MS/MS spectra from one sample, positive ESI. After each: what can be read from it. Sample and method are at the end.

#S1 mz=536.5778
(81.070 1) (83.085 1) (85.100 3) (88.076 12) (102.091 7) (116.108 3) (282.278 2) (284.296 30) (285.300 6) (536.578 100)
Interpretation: Tentatively N-octadecyloctadecanamide, CCCCCCCCCCCCCCCCCCNC(=O)CCCCCCCCCCCCCCCCC or a related isomer (C36H73NO, [M+H]+). Likely class: Fatty Acyls. RT 8.0 min.
Assigned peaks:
  81.070 = C6H9+
  83.085 = C6H11+
  85.100 = C6H13+
  88.076 = C4H10NO+
  102.091 = C5H12NO+
  116.108 = C6H14NO+
  282.278 = C18H36NO+
  284.296 = C18H38NO+
  536.578 = C36H74NO+ (precursor)
Structure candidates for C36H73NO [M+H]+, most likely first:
  N-octadecyloctadecanamide, CCCCCCCCCCCCCCCCCCNC(=O)CCCCCCCCCCCCCCCCC: 52%
  CCCCCCCCCCCCCCCCCCNC(=O)CCCCCCCCCCCCCCC(C)C (in silico): 3%
  other: 45%

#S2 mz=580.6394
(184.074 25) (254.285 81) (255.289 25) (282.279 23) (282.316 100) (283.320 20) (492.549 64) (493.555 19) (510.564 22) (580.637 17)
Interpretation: Ion formula probably C39H82NO+. RT 8.2 min.
Assigned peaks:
  254.285 = C17H36N+
  282.316 = C19H40N+
  492.549 = C34H70N+
  510.564 = C34H72NO+
  580.637 = C39H82NO+ (precursor)

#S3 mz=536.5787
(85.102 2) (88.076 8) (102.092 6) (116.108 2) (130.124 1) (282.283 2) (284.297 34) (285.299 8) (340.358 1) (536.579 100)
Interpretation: Tentatively N-octadecyloctadecanamide, CCCCCCCCCCCCCCCCCCNC(=O)CCCCCCCCCCCCCCCCC or a related isomer (C36H73NO, [M+H]+). Likely class: Fatty Acyls. RT 7.9 min.
Assigned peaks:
  85.102 = C6H13+
  88.076 = C4H10NO+
  102.092 = C5H12NO+
  116.108 = C6H14NO+
  284.297 = C18H38NO+
  536.579 = C36H74NO+ (precursor)
Structure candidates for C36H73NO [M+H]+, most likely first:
  N-octadecyloctadecanamide, CCCCCCCCCCCCCCCCCCNC(=O)CCCCCCCCCCCCCCCCC: 52%
  CCCCCCCCCCCCCCCCCCNC(=O)CCCCCCCCCCCCCCC(C)C (in silico): 3%
  other: 45%

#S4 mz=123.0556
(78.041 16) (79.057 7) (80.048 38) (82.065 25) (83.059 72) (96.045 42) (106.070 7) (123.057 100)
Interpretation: Precursor loses HCN to 96.045. Ranked ion formulas (unconfirmed): C6H7N2O+, score 0.75. The first would be C6H6N2O as [M+H]+. Under C6H7N2O+: assigned ions: 96.045 C5H6NO+, 80.048 C5H6N+. RT 8.2 min.

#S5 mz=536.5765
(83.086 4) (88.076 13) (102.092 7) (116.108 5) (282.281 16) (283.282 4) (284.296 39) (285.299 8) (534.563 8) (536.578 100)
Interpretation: Ion C36H74NO+, likely [M+H]+ of C36H73NO; structure open. Likely class: Fatty Acyls. RT 7.8 min.
Assigned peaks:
  83.086 = C6H11+
  88.076 = C4H10NO+
  102.092 = C5H12NO+
  116.108 = C6H14NO+
  282.281 = C18H36NO+
  284.296 = C18H38NO+
  536.578 = C36H74NO+ (precursor)
Structure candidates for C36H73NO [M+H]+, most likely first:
  N-octadecyloctadecanamide, CCCCCCCCCCCCCCCCCCNC(=O)CCCCCCCCCCCCCCCCC: 48%
  16-methyl-N-(16-methylheptadecyl)heptadecanamide, CC(C)CCCCCCCCCCCCCCCNC(=O)CCCCCCCCCCCCCCC(C)C: 9%
  other: 43%

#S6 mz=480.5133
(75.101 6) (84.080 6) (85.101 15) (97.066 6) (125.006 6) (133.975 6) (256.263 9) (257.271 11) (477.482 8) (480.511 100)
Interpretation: Ion formula probably C32H66NO+. RT 8.2 min.

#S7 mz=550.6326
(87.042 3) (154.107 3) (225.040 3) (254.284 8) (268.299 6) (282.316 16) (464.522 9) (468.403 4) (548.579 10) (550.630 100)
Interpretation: Ion formula probably C38H80N+. A better scan would help confirm this. RT 8.0 min.

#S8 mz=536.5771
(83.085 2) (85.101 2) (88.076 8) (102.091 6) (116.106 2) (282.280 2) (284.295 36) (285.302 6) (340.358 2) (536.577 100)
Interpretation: Tentatively N-octadecyloctadecanamide, CCCCCCCCCCCCCCCCCCNC(=O)CCCCCCCCCCCCCCCCC or a related isomer (C36H73NO, [M+H]+). Likely class: Fatty Acyls. RT 8.1 min.
Assigned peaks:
  83.085 = C6H11+
  85.101 = C6H13+
  88.076 = C4H10NO+
  102.091 = C5H12NO+
  116.106 = C6H14NO+
  282.280 = C18H36NO+
  284.295 = C18H38NO+
  340.358 = C22H46NO+
  536.577 = C36H74NO+ (precursor)
Structure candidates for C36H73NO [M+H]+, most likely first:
  N-octadecyloctadecanamide, CCCCCCCCCCCCCCCCCCNC(=O)CCCCCCCCCCCCCCCCC: 52%
  CCCCCCCCCCCCCCCCCCNC(=O)CCCCCCCCCCCCCCC(C)C (in silico): 3%
  other: 45%

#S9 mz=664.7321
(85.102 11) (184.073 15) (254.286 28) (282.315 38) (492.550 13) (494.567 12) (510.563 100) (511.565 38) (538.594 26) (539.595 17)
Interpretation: Likely inorganic or metal-containing ion. A better scan would help confirm this. RT 8.2 min.

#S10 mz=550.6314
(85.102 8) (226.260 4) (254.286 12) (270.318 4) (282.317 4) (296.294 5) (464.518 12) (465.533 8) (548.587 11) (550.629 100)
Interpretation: Ion formula probably C38H80N+. A better scan would help confirm this. RT 7.9 min.

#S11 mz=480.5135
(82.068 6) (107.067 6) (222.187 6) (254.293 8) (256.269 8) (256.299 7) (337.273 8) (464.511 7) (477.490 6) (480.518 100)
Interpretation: Ion formula probably C32H66NO+. A better scan would help confirm this. RT 8.1 min.

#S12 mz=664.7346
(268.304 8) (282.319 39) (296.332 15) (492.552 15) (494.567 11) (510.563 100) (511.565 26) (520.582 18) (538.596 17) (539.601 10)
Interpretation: Likely inorganic or metal-containing ion. A better scan would help confirm this. RT 8.1 min.

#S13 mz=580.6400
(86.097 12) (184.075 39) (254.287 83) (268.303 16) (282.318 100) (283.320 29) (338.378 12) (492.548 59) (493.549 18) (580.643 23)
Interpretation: Ranked ion formulas (unconfirmed): C39H82NO+, score 0.50. The first would be C39H81NO as [M+H]+. Under C39H82NO+: peaks explained: 492.548 C34H70N+, 338.378 C23H48N+, 282.318 C19H40N+, 268.303 C18H38N+, 254.287 C17H36N+, 86.097 C5H12N+. RT 8.1 min.

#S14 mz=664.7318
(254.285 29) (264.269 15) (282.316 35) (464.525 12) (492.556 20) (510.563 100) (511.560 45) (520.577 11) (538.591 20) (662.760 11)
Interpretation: Likely inorganic or metal-containing ion. A better scan would help confirm this. RT 8.2 min.

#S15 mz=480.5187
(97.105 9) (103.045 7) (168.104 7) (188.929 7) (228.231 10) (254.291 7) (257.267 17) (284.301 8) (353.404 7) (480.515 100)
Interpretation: Ion formula probably C32H66NO+. A better scan would help confirm this. RT 8.2 min.

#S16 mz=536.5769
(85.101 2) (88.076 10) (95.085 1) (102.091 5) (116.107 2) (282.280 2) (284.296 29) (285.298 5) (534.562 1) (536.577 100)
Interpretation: Tentatively N-octadecyloctadecanamide, CCCCCCCCCCCCCCCCCCNC(=O)CCCCCCCCCCCCCCCCC or a related isomer (C36H73NO, [M+H]+). Likely class: Fatty Acyls. RT 8.0 min.
Assigned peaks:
  85.101 = C6H13+
  88.076 = C4H10NO+
  102.091 = C5H12NO+
  116.107 = C6H14NO+
  282.280 = C18H36NO+
  284.296 = C18H38NO+
  536.577 = C36H74NO+ (precursor)
Structure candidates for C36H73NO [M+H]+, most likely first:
  N-octadecyloctadecanamide, CCCCCCCCCCCCCCCCCCNC(=O)CCCCCCCCCCCCCCCCC: 52%
  CCCCCCCCCCCCCCCCCCNC(=O)CCCCCCCCCCCCCCC(C)C (in silico): 3%
  other: 45%

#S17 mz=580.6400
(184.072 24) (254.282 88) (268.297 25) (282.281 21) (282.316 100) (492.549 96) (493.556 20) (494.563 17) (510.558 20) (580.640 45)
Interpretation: Ion formula probably C39H82NO+. RT 8.2 min.
Assigned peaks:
  254.282 = C17H36N+
  268.297 = C18H38N+
  282.316 = C19H40N+
  492.549 = C34H70N+
  494.563 = C34H72N+
  510.558 = C34H72NO+
  580.640 = C39H82NO+ (precursor)

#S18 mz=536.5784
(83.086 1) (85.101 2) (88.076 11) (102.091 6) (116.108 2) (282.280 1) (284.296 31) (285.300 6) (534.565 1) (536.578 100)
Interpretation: Tentatively N-octadecyloctadecanamide, CCCCCCCCCCCCCCCCCCNC(=O)CCCCCCCCCCCCCCCCC or a related isomer (C36H73NO, [M+H]+). Likely class: Fatty Acyls. RT 7.9 min.
Assigned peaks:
  83.086 = C6H11+
  85.101 = C6H13+
  88.076 = C4H10NO+
  102.091 = C5H12NO+
  116.108 = C6H14NO+
  284.296 = C18H38NO+
  536.578 = C36H74NO+ (precursor)
Structure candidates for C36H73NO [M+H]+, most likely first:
  N-octadecyloctadecanamide, CCCCCCCCCCCCCCCCCCNC(=O)CCCCCCCCCCCCCCCCC: 52%
  CCCCCCCCCCCCCCCCCCNC(=O)CCCCCCCCCCCCCCC(C)C (in silico): 3%
  other: 45%

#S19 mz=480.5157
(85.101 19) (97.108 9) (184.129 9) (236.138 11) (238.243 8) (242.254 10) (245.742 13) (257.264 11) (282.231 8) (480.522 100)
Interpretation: Fragments with one fitting formula: 85.101 C6H13+. RT 8.3 min.

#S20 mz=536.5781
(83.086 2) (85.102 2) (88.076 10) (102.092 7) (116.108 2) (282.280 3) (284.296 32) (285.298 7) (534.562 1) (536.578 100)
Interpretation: Tentatively N-octadecyloctadecanamide, CCCCCCCCCCCCCCCCCCNC(=O)CCCCCCCCCCCCCCCCC or a related isomer (C36H73NO, [M+H]+). Likely class: Fatty Acyls. RT 7.8 min.
Assigned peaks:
  83.086 = C6H11+
  85.102 = C6H13+
  88.076 = C4H10NO+
  102.092 = C5H12NO+
  116.108 = C6H14NO+
  282.280 = C18H36NO+
  284.296 = C18H38NO+
  536.578 = C36H74NO+ (precursor)
Structure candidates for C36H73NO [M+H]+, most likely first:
  N-octadecyloctadecanamide, CCCCCCCCCCCCCCCCCCNC(=O)CCCCCCCCCCCCCCCCC: 52%
  CCCCCCCCCCCCCCCCCCNC(=O)CCCCCCCCCCCCCCC(C)C (in silico): 3%
  other: 45%

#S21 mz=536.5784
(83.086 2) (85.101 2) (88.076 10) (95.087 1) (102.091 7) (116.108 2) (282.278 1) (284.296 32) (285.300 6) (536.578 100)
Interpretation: Tentatively N-octadecyloctadecanamide, CCCCCCCCCCCCCCCCCCNC(=O)CCCCCCCCCCCCCCCCC or a related isomer (C36H73NO, [M+H]+). Likely class: Fatty Acyls. RT 7.9 min.
Assigned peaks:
  83.086 = C6H11+
  85.101 = C6H13+
  88.076 = C4H10NO+
  102.091 = C5H12NO+
  116.108 = C6H14NO+
  282.278 = C18H36NO+
  284.296 = C18H38NO+
  536.578 = C36H74NO+ (precursor)
Structure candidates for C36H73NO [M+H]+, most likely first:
  N-octadecyloctadecanamide, CCCCCCCCCCCCCCCCCCNC(=O)CCCCCCCCCCCCCCCCC: 52%
  CCCCCCCCCCCCCCCCCCNC(=O)CCCCCCCCCCCCCCC(C)C (in silico): 3%
  other: 45%

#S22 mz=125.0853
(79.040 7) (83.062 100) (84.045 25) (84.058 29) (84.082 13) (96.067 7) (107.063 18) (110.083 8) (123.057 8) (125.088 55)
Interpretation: Fragments with one fitting formula: 84.082 C5H10N+. RT 8.1 min.

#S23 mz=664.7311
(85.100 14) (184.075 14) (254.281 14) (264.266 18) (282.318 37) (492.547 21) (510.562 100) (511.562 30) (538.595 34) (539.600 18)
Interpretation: Likely inorganic or metal-containing ion. A better scan would help confirm this. RT 8.1 min.

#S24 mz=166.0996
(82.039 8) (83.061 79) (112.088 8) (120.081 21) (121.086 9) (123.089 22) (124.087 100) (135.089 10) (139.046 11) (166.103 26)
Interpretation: Ranked ion formulas (unconfirmed): C8H12N3O+, score 0.22. RT 8.4 min.

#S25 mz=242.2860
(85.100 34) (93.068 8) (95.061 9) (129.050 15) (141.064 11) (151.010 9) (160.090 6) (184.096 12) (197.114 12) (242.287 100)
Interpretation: Ion formula probably C16H36N+. RT 8.3 min.

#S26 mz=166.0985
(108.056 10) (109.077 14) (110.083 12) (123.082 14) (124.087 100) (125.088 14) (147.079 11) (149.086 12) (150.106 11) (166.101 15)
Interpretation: Ion C8H12N3O+, likely [M+H]+ of C8H11N3O; structure open. A better scan would help confirm this. RT 7.8 min.
Assigned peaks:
  108.056 = C5H6N3+
  109.077 = C6H9N2+
  124.087 = C6H10N3+
Structure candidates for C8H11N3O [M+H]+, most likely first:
  N-(2,5-dimethylpyrimidin-4-yl)acetamide, CC(=O)Nc1nc(C)ncc1C (in silico): 6%
  CC(=O)Nc1cnc(C)nc1C (in silico): 3%
  CC(=O)Nc1nc(C)cnc1C (in silico): 3%
  other: 88%

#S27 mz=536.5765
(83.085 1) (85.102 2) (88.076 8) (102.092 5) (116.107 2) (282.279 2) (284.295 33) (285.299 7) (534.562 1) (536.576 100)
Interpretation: Tentatively N-octadecyloctadecanamide, CCCCCCCCCCCCCCCCCCNC(=O)CCCCCCCCCCCCCCCCC or a related isomer (C36H73NO, [M+H]+). Likely class: Fatty Acyls. RT 8.0 min.
Assigned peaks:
  85.102 = C6H13+
  88.076 = C4H10NO+
  102.092 = C5H12NO+
  116.107 = C6H14NO+
  282.279 = C18H36NO+
  284.295 = C18H38NO+
  536.576 = C36H74NO+ (precursor)
Structure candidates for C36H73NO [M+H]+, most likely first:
  N-octadecyloctadecanamide, CCCCCCCCCCCCCCCCCCNC(=O)CCCCCCCCCCCCCCCCC: 52%
  CCCCCCCCCCCCCCCCCCNC(=O)CCCCCCCCCCCCCCC(C)C (in silico): 3%
  other: 45%

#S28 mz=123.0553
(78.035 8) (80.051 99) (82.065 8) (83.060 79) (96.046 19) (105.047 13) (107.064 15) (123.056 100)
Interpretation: Likely Nicotinamide, NC(=O)c1cccnc1 (C6H6N2O, [M+H]+). Likely class: Pyridines and derivatives. RT 8.1 min.
Assigned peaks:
  78.035 = C5H4N+
  80.051 = C5H6N+
  96.046 = C5H6NO+
  123.056 = C6H7N2O+ (precursor)
Structure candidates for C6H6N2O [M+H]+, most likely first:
  Nicotinamide, NC(=O)c1cccnc1: 90%
  other: 10%

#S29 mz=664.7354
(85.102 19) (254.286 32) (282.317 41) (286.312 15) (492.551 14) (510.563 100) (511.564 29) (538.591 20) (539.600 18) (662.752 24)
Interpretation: Fragments with one fitting formula: 85.102 C6H13+. Ranked ion formulas (unconfirmed): C45H94NO+, score 0.30. RT 8.4 min.

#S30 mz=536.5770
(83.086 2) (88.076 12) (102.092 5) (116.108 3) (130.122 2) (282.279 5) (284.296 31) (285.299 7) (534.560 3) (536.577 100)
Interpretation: Tentatively N-octadecyloctadecanamide, CCCCCCCCCCCCCCCCCCNC(=O)CCCCCCCCCCCCCCCCC or a related isomer (C36H73NO, [M+H]+). Likely class: Fatty Acyls. RT 7.8 min.
Assigned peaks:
  83.086 = C6H11+
  88.076 = C4H10NO+
  102.092 = C5H12NO+
  116.108 = C6H14NO+
  130.122 = C7H16NO+
  282.279 = C18H36NO+
  284.296 = C18H38NO+
  536.577 = C36H74NO+ (precursor)
Structure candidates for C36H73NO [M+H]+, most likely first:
  N-octadecyloctadecanamide, CCCCCCCCCCCCCCCCCCNC(=O)CCCCCCCCCCCCCCCCC: 52%
  CCCCCCCCCCCCCCCCCCNC(=O)CCCCCCCCCCCCCCC(C)C (in silico): 3%
  other: 45%

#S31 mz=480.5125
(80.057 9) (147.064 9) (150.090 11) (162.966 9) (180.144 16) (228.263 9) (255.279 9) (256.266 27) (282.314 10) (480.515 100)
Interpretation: Ion formula probably C32H66NO+. A better scan would help confirm this. RT 8.3 min.

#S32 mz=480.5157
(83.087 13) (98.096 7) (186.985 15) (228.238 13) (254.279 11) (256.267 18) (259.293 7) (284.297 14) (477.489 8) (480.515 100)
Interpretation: Ion formula probably C32H66NO+. A better scan would help confirm this. RT 8.0 min.

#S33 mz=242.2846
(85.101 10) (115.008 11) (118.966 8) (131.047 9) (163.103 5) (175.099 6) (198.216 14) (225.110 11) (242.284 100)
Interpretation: Ion formula probably C16H36N+. RT 8.4 min.

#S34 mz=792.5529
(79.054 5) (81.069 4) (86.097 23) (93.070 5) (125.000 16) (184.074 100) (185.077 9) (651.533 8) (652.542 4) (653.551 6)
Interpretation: Ion formula C45H79NO8P+; adduct and structure open. Likely class: Glycerophospholipids. A better scan would help confirm this. RT 8.0 min.
Assigned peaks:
  79.054 = C6H7+
  86.097 = C5H12N+
  93.070 = C7H9+
  653.551 = C43H73O4+

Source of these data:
Sample origin: Mus musculus
Acquired on: maXis
Study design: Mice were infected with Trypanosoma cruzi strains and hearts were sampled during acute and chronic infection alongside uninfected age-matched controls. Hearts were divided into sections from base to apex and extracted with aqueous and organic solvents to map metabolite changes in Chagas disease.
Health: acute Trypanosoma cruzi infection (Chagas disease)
Material: heart tissue
Title: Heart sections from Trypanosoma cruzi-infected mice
